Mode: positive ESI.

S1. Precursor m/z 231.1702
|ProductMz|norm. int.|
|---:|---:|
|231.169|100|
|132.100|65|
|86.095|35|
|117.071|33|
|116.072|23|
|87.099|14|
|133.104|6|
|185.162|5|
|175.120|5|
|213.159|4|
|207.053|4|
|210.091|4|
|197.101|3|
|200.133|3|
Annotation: Ion formula C11H23N2O3+; adduct and structure open. This scan alone may not settle the call. It comes off at 1.0 min.

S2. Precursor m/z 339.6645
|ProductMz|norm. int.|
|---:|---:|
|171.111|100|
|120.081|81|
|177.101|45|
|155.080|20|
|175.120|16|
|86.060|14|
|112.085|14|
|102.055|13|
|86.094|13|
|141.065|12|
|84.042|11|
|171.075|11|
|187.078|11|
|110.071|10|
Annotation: Fragments with one fitting formula: 120.081 C8H10N+, 86.060 C4H8NO+. Formula: undetermined. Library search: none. It comes off at 1.0 min.

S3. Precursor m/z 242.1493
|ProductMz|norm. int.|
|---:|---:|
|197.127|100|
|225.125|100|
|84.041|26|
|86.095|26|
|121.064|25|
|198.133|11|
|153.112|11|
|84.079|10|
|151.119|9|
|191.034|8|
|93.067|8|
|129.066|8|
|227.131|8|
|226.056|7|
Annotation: Ion formula C11H20N3O3+; adduct and structure open. This scan alone may not settle the call. It comes off at 1.0 min.
Peaks:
86.095 C5H12N+
121.064 C8H9O+
129.066 C5H9N2O2+
197.127 C10H17N2O2+

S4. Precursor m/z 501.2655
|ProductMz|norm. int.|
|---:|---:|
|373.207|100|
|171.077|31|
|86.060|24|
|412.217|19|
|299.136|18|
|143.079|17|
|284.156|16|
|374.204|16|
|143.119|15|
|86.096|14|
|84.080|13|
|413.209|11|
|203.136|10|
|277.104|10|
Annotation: C21H37N6O8+; most likely C21H36N6O8 as [M+H]+. No structure assigned. It comes off at 1.0 min.
Peaks:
84.080 C5H10N+
86.060 C4H8NO+
86.096 C5H12N+
277.104 C13H15N3O4+•
299.136 C14H21NO6+•
373.207 C16H29N4O6+
412.217 C18H30N5O6+

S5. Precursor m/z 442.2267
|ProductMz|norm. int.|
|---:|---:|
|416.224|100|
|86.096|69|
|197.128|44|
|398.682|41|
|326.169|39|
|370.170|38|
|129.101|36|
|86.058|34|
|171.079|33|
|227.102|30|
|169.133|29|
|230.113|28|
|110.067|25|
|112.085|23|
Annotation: Fragments with one fitting formula: 169.133 C9H17N2O+, 86.096 C5H12N+. Formula: undetermined. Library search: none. It comes off at 1.0 min.

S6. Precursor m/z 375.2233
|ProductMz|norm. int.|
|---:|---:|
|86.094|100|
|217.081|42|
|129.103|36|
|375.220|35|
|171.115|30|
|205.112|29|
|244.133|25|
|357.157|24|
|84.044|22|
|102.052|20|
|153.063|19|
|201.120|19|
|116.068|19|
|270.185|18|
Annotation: Ion formula C16H31N4O6+; adduct and structure open. This scan alone may not settle the call. It comes off at 1.1 min.

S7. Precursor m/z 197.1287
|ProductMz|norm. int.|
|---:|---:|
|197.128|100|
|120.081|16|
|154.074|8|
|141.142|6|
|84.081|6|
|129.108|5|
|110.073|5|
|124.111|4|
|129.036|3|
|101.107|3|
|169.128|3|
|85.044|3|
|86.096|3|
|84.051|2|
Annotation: Ion formula probably C10H17N2O2+. It comes off at 1.1 min.

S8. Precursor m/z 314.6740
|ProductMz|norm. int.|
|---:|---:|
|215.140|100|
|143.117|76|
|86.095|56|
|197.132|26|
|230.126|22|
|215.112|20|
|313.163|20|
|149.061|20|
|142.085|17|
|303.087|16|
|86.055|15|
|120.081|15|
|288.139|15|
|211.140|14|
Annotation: Formula: undetermined. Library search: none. It comes off at 1.1 min.

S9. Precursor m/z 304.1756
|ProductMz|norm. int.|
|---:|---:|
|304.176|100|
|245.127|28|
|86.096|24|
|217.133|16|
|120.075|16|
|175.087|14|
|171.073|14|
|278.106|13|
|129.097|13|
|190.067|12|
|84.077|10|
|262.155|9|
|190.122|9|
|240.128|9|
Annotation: Ion formula probably C15H22N5O2+. This scan alone may not settle the call. It comes off at 1.2 min.
Candidates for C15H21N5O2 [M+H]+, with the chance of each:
N=C(N)NCCCC1NC(=O)C(Cc2ccccc2)NC1=O: 26%
other: 74%
Peaks:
86.096 C5H12N+
120.075 C3H10N3O2+
175.087 C10H11N2O+
190.122 C12H16NO+
217.133 C13H17N2O+
245.127 C14H17N2O2+
262.155 C14H20N3O2+
304.176 C15H22N5O2+ precursor

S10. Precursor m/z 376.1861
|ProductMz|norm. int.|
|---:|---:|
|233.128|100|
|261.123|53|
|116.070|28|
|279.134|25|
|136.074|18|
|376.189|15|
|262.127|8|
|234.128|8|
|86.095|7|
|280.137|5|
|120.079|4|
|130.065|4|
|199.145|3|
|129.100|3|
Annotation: Likely Pro-Tyr-Pro, O=C(NC(Cc1ccc(O)cc1)C(=O)N1CCCC1C(=O)O)C1CCCN1 or a close isomer (C19H25N3O5, [M+H]+). It comes off at 1.2 min.
Candidates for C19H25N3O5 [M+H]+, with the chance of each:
Pro-Tyr-Pro, O=C(NC(Cc1ccc(O)cc1)C(=O)N1CCCC1C(=O)O)C1CCCN1: 72%
other: 28%
Peaks:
86.095 C5H12N+
116.070 C5H10NO2+
136.074 C8H10NO+
233.128 C13H17N2O2+
234.128 C17H16N+
261.123 C14H17N2O3+
279.134 C14H19N2O4+
376.189 C19H26N3O5+ precursor

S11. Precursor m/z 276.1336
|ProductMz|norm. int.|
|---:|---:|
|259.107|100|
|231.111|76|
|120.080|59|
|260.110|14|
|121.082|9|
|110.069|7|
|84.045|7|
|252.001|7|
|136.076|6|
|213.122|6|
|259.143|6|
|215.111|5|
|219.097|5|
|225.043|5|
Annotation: Tentatively Cyclo(S-Phe-S-Gln), NC(=O)CCC1NC(=O)C(Cc2ccccc2)NC1=O or a related isomer (C14H17N3O3, [M+H]+). It comes off at 1.2 min.
Candidates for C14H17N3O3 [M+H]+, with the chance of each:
Cyclo(S-Phe-S-Gln), NC(=O)CCC1NC(=O)C(Cc2ccccc2)NC1=O: 61%
other: 39%
Peaks:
84.045 C4H6NO+
120.080 C8H10N+
136.076 C8H10NO+
231.111 C13H15N2O2+
259.107 C14H15N2O3+

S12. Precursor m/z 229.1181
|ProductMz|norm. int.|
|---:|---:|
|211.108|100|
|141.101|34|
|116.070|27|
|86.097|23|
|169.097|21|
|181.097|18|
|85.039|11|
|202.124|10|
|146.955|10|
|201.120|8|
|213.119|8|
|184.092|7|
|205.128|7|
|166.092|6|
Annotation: Ion formula probably C10H17N2O4+. It comes off at 1.2 min.

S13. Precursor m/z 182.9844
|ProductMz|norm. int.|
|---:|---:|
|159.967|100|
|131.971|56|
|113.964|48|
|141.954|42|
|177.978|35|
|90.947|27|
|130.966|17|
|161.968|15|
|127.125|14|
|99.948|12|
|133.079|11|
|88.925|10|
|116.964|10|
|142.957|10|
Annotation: Reads as inorganic or metal-containing ion. It comes off at 1.2 min.

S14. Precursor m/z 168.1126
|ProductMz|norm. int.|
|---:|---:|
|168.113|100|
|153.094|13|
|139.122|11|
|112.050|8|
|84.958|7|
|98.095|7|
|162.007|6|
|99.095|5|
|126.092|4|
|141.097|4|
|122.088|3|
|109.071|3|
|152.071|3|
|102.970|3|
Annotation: Ion formula C8H14N3O+; adduct and structure open. This scan alone may not settle the call. It comes off at 1.2 min.

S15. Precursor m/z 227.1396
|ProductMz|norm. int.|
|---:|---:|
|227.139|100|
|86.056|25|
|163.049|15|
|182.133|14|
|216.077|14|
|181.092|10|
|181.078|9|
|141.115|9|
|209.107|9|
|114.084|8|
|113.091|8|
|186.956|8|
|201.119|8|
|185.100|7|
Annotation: Ion formula probably C11H19N2O3+. This scan alone may not settle the call. It comes off at 1.2 min.

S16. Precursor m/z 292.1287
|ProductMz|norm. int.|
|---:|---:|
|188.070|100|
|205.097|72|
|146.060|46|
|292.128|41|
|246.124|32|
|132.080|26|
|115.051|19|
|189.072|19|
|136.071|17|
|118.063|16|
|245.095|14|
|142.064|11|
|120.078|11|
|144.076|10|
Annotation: Likely NC(CO)C(=O)NC(Cc1c[nH]c2ccccc12)C(=O)O or a close isomer (C14H17N3O4, [M+H]+). It comes off at 1.3 min.
Candidates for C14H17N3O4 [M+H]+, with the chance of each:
NC(CO)C(=O)NC(Cc1c[nH]c2ccccc12)C(=O)O: 71%
NC(COC(=O)C(N)Cc1c[nH]c2ccccc12)C(=O)O: 4%
other: 25%
Peaks:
132.080 C9H10N+
136.071 C3H10N3O3+
142.064 C10H8N+
144.076 C5H10N3O2+
146.060 C9H8NO+
188.070 C11H10NO2+
205.097 C11H13N2O2+
246.124 C13H16N3O2+
292.128 C14H18N3O4+ precursor

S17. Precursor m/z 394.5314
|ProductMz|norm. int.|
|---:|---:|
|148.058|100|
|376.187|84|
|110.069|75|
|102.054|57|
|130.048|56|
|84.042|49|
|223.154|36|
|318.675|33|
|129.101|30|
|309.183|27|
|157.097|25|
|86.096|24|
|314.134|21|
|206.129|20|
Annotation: Fragments with one fitting formula: 102.054 C4H8NO2+, 86.096 C5H12N+. Formula: undetermined. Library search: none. It comes off at 1.3 min.

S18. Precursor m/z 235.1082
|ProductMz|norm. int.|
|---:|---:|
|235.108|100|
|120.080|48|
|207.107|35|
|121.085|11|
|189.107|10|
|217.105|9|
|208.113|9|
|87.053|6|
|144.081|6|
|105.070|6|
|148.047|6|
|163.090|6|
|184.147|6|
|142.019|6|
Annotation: C12H15N2O3+; most likely C12H14N2O3 as [M+H]+. No structure assigned. It comes off at 1.3 min.

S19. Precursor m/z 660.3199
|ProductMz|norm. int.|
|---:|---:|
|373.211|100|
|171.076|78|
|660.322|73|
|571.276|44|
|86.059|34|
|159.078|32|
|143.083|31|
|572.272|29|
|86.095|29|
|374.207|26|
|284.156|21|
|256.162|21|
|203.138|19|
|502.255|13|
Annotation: Fragments with one fitting formula: 171.076 C7H11N2O3+, 86.059 C4H8NO+. Formula: undetermined. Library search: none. It comes off at 1.3 min.

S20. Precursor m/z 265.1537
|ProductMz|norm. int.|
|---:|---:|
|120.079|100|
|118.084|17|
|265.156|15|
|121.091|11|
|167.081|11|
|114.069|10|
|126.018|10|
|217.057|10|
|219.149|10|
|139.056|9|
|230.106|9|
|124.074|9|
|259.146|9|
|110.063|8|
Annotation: C14H21N2O3+; most likely C14H20N2O3 as [M+H]+. No structure assigned. It comes off at 1.3 min.
Peaks:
120.079 C8H10N+
126.018 C5H4NO3+
167.081 C8H11N2O2+
219.149 C13H19N2O+
265.156 C14H21N2O3+ precursor

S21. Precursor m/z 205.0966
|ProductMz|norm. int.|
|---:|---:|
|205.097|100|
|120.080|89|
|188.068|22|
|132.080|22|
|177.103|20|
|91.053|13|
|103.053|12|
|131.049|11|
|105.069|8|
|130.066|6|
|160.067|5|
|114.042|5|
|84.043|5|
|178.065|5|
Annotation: Tentatively O=C1CNC(=O)C(Cc2ccccc2)N1 or a related isomer (C11H12N2O2, [M+H]+). This scan alone may not settle the call. It comes off at 1.4 min.
Candidates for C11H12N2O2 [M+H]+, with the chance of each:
O=C1CNC(=O)C(Cc2ccccc2)N1: 52%
other: 48%
Peaks:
103.053 C8H7+
105.069 C8H9+
120.080 C8H10N+
131.049 C9H7O+
132.080 C9H10N+
205.097 C11H13N2O2+ precursor

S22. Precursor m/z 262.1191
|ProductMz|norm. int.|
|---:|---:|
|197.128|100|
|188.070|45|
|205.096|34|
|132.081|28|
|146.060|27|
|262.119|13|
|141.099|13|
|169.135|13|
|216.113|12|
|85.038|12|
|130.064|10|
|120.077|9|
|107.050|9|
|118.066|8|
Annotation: Ion formula probably C13H16N3O3+. This scan alone may not settle the call. It comes off at 1.4 min.
Peaks:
120.077 C3H10N3O2+
130.064 C9H8N+
132.081 C9H10N+
146.060 C9H8NO+
188.070 C11H10NO2+
205.096 C11H13N2O2+
216.113 C12H14N3O+
262.119 C13H16N3O3+ precursor

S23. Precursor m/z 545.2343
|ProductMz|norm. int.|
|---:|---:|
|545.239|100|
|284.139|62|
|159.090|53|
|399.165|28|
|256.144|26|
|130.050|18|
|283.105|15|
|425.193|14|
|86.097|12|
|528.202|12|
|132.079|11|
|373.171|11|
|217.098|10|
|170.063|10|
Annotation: Fragments with one fitting formula: 86.097 C5H12N+. Formula: undetermined. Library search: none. It comes off at 1.4 min.

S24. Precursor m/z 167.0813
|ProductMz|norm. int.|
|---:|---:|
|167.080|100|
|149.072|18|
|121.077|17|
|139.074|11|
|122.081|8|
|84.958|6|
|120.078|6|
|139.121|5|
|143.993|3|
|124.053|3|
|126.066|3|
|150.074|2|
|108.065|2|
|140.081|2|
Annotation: Ion formula C8H11N2O2+; adduct and structure open. This scan alone may not settle the call. It comes off at 1.4 min.

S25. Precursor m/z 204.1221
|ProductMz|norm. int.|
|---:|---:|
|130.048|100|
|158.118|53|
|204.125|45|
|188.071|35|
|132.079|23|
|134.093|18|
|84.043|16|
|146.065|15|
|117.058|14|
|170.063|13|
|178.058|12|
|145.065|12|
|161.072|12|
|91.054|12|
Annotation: Fragments with one fitting formula: 158.118 C8H16NO2+. Formula: undetermined. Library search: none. It comes off at 1.4 min.

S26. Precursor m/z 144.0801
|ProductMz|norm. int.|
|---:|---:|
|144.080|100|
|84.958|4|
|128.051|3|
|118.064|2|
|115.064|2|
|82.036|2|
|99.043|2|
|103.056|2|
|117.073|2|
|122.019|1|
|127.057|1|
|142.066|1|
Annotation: Ion formula C10H10N+; adduct and structure open. This scan alone may not settle the call. It comes off at 1.4 min.

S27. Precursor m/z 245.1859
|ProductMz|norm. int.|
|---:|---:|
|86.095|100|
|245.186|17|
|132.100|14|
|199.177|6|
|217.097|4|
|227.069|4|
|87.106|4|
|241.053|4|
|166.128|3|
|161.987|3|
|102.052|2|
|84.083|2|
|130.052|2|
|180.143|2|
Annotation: C12H25N2O3+; most likely C12H24N2O3 as [M+H]+. No structure assigned. This scan alone may not settle the call. It comes off at 1.4 min.
Candidates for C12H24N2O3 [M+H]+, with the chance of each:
Leucylleucine, CC(C)CC(N)C(=O)NC(CC(C)C)C(=O)O: 23%
H-Leu-Ile-OH, CCC(C)C(NC(=O)C(N)CC(C)C)C(=O)O: 5%
other: 72%
Peaks:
86.095 C5H12N+
245.186 C12H25N2O3+ precursor

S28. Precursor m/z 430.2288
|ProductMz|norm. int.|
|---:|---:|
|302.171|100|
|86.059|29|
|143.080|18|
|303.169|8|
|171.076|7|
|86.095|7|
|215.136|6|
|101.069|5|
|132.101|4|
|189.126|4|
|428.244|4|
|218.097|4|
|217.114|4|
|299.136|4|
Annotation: Fragments with one fitting formula: 143.080 C6H11N2O2+, 86.059 C4H8NO+. Formula: undetermined. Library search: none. It comes off at 1.4 min.

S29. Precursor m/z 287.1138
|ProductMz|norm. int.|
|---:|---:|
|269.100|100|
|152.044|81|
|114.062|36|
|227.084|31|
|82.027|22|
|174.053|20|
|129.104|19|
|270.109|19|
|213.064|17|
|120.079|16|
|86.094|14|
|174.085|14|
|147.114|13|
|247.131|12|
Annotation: Ion formula probably C14H15N4O3+. It comes off at 1.5 min.

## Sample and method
Species named by the depositors: Homo sapiens
Acquired on: maXis
Setting: anaerobic
Material: culture supernatant
Method: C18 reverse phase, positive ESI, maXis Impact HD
Extract: SPE, 100% methanol elution
Strain: Bifidobacterium breve JCP7499
Medium: reinforced clostridial medium
Data set: HMP cultures full set
Keywords: bacteria, cultures, gut
